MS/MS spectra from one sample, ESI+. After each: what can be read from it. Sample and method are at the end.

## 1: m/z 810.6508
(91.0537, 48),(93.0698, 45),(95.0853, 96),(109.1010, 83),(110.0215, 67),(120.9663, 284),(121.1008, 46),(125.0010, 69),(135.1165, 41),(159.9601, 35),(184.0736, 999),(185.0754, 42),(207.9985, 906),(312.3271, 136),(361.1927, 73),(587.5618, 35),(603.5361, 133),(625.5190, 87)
By mass alone: 109.1010 C8H13+, 95.0853 C7H11+. It comes off at 2254 s.

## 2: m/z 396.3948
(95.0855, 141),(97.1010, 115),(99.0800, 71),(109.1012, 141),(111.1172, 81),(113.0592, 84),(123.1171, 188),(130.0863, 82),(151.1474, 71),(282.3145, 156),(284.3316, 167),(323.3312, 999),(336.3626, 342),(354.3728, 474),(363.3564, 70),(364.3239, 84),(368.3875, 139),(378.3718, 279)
By mass alone: 130.0863 C6H12NO2+, 123.1171 C9H15+, 111.1172 C8H15+, 109.1012 C8H13+, 97.1010 C7H13+, 95.0855 C7H11+. Candidate ion formulas, none certain: C24H50N3O+ 0.23. It comes off at 2267 s.

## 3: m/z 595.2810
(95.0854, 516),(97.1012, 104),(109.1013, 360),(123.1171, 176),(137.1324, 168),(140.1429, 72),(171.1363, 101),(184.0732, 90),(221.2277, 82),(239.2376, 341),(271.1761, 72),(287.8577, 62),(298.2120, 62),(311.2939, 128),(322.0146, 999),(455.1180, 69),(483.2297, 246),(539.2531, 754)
By mass alone: 140.1429 C9H18N+, 137.1324 C10H17+, 123.1171 C9H15+, 109.1013 C8H13+, 97.1012 C7H13+, 95.0854 C7H11+. It comes off at 2275 s.

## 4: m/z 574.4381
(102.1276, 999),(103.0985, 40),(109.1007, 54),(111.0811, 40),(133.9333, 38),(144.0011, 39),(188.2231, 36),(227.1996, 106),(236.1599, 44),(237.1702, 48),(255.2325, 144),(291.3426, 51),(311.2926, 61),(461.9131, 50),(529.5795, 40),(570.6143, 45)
By mass alone: 109.1007 C8H13+, 102.1276 C6H16N+. It comes off at 2278 s.

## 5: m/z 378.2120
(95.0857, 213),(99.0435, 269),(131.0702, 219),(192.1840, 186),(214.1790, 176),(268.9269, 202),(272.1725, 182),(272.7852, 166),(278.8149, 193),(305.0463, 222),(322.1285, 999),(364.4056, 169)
By mass alone: 131.0702 C6H11O3+, 95.0857 C7H11+. It comes off at 2282 s.

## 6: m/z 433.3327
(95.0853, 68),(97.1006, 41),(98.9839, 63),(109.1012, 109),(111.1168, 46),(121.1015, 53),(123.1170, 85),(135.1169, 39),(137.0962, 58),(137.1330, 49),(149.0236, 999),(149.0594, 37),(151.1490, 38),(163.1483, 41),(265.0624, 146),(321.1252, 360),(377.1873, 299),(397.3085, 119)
Ion C27H45O4+, likely [M+H]+ of C27H44O4; structure open. It comes off at 2293 s.
Assigned peaks: 95.0853 C7H11+; 97.1006 C7H13+; 109.1012 C8H13+; 111.1168 C8H15+; 121.1015 C9H13+; 123.1170 C9H15+; 137.0962 C9H13O+; 137.1330 C10H17+; 149.0236 C8H5O3+; 163.1483 C12H19+

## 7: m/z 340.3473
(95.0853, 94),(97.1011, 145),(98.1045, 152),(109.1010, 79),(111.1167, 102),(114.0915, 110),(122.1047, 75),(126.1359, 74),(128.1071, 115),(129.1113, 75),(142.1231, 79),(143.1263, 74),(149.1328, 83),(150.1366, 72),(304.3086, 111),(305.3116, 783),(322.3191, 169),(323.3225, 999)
Neutral losses: H2O + NH3 to 305.3116. By mass alone: 128.1071 C7H14NO+, 114.0915 C6H12NO+, 111.1167 C8H15+, 109.1010 C8H13+, 97.1011 C7H13+, 95.0853 C7H11+. It comes off at 2303 s.

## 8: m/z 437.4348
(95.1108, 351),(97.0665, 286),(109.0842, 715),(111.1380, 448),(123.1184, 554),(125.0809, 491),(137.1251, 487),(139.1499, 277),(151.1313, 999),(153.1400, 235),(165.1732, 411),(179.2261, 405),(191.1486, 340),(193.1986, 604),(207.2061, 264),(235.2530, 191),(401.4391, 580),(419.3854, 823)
Ion formula C29H57O2+; adduct and structure open. This scan alone may not settle the call. Some main peaks are unassigned, so the spectrum may be mixed. It comes off at 2305 s.

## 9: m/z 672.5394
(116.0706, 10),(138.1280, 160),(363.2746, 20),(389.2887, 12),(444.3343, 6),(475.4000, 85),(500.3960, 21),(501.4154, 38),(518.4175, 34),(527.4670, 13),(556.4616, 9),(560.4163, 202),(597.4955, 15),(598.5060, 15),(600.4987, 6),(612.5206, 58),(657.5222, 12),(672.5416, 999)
Neutral losses: C2H4O2 to 612.5206. Candidate ion formulas, none certain: C38H74NO8+ 0.69. If right, neutral C38H73NO8, [M+H]+. Assuming C38H74NO8+: fragments: 612.5206 C36H70NO6+, 598.5060 C35H68NO6+, 560.4163 C30H58NO8+, 527.4670 C32H63O5+, 501.4154 C29H57O6+, 500.3960 C28H54NO6+, 475.4000 C27H55O6+, 389.2887 C21H41O6+, 363.2746 C19H39O6+, 138.1280 C9H16N+, 116.0706 C5H10NO2+. It comes off at 2318 s.

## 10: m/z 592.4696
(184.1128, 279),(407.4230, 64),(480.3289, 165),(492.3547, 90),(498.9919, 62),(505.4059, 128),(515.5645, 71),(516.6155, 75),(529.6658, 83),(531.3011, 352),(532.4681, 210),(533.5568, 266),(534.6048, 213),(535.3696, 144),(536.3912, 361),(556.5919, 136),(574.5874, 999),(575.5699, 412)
Ion formula C32H67NO6P+; adduct and structure open. This scan alone may not settle the call. Some main peaks are unassigned, so the spectrum may be mixed. It comes off at 2322 s.

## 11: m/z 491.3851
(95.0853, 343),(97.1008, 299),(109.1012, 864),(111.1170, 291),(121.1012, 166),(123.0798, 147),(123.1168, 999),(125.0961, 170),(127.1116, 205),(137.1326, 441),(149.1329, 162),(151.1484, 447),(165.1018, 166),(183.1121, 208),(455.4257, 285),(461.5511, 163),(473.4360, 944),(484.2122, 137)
By mass alone: 151.1484 C11H19+, 149.1329 C11H17+, 137.1326 C10H17+, 125.0961 C8H13O+, 123.1168 C9H15+, 121.1012 C9H13+, 111.1170 C8H15+, 109.1012 C8H13+, 97.1008 C7H13+, 95.0853 C7H11+. It comes off at 2331 s.

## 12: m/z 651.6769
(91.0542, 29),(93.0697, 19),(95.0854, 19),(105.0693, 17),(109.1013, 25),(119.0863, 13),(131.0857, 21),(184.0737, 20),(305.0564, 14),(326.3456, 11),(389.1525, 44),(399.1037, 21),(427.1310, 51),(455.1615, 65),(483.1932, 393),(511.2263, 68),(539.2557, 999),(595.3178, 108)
Ion formula C42H87N2O2+; adduct and structure open. This scan alone may not settle the call. Some main peaks are unassigned, so the spectrum may be mixed. It comes off at 2337 s.

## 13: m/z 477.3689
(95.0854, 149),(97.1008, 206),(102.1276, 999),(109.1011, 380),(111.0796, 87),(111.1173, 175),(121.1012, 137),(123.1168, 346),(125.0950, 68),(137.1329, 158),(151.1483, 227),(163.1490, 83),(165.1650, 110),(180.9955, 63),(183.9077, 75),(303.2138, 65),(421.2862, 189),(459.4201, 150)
Candidate ion formulas, none certain: C28H49N2O4+ 0.54. If right, neutral C28H48N2O4, [M+H]+. Assuming C28H49N2O4+: main product ions: 163.1490 C12H19+, 151.1483 C11H19+, 137.1329 C10H17+, 123.1168 C9H15+, 121.1012 C9H13+, 111.1173 C8H15+, 111.0796 C7H11O+, 109.1011 C8H13+, 102.1276 C6H16N+, 97.1008 C7H13+, 95.0854 C7H11+. It comes off at 2344 s.

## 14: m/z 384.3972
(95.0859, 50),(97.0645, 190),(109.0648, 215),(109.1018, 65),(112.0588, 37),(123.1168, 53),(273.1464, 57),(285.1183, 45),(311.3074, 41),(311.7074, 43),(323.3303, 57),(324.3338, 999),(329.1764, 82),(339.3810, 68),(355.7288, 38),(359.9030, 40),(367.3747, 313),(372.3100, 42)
By mass alone: 123.1168 C9H15+, 109.1018 C8H13+, 109.0648 C7H9O+. It comes off at 2346 s.

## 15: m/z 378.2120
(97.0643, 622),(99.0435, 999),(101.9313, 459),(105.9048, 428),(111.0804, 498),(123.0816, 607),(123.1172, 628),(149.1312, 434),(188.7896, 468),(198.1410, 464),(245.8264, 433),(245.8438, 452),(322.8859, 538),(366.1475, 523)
Tentative composition C17H32NO8+. The call may need more than this one scan. It comes off at 2349 s.

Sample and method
Organism: Homo sapiens
Instrument: LTQ Orbitrap Velos
Preparation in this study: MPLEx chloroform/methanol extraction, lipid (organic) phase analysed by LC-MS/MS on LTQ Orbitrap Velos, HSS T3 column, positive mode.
Treatment: mock infection
Material: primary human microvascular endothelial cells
Time: 0 h
Extract: MPLEx chloroform phase (lipids)
Method: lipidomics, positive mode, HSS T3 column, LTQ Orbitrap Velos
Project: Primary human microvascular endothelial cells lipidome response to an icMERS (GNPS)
